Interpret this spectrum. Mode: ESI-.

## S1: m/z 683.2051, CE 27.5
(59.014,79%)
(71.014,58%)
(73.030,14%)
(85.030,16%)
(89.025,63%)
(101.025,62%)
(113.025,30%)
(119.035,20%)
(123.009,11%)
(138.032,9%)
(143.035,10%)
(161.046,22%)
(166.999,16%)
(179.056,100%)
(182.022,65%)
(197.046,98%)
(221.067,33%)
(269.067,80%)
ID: Best ion formula, uncertain: C27H39O20-.

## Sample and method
Study organism: Leonurus japonicus
Mass spectrometer: Q Exactive
Data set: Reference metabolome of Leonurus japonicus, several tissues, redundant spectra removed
